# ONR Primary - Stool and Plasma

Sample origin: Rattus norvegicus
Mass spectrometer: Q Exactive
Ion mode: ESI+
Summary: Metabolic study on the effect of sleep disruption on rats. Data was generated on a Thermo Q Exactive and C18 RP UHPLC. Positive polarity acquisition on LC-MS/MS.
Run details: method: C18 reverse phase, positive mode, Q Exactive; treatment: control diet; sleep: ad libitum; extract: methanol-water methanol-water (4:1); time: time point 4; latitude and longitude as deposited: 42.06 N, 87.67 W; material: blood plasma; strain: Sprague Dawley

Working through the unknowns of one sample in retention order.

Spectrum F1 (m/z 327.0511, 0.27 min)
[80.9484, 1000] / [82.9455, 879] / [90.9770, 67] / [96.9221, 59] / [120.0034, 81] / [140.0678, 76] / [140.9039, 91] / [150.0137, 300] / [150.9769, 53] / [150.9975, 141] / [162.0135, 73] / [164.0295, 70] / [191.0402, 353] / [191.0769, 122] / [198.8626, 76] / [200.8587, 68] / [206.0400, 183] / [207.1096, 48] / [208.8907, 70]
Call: Reads as inorganic or metal-containing ion.

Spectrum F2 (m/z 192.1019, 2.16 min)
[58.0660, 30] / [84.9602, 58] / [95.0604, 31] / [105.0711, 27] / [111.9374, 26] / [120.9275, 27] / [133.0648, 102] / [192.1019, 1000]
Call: Composition C11H14NO2+; not identified further.

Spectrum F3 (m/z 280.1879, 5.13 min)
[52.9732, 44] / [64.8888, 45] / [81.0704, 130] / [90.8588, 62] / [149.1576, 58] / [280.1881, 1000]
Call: Composition C14H27NNaO3+; not identified further. This ion alone may not settle the call.

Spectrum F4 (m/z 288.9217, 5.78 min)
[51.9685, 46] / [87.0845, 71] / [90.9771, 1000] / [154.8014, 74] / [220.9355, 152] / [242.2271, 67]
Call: Reads as inorganic or metal-containing ion.

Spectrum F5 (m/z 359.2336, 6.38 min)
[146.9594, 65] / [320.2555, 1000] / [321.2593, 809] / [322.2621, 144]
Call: Best ion formula, uncertain: C24H32NaO+. This ion alone may not settle the call. Some main peaks are unassigned, so the spectrum may be mixed.

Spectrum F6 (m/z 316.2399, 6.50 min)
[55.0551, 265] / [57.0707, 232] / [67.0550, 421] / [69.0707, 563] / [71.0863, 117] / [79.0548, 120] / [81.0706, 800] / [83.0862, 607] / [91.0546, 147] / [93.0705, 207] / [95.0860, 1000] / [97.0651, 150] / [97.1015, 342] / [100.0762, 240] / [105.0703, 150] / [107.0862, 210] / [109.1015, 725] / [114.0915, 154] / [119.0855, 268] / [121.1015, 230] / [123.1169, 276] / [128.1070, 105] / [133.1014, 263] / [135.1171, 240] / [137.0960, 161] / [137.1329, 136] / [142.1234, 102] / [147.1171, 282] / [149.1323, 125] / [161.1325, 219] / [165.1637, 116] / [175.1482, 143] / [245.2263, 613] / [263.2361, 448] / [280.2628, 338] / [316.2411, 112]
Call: Mass differences fit HCl to 280.2628. Small ions: 165.1637 C12H21+, 161.1325 C12H17+, 149.1323 C11H17+, 147.1171 C11H15+, 137.1329 C10H17+, 137.0960 C9H13O+, 135.1171 C10H15+, 133.1014 C10H13+, 128.1070 C7H14NO+, 123.1169 C9H15+, 121.1015 C9H13+, 119.0855 C9H11+, 114.0915 C6H12NO+, 109.1015 C8H13+, 105.0703 C8H9+, 100.0762 C5H10NO+, 97.1015 C7H13+, 97.0651 C6H9O+, 95.0860 C7H11+, 93.0705 C7H9+, 91.0546 C7H7+, 79.0548 C6H7+. No confident formula. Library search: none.
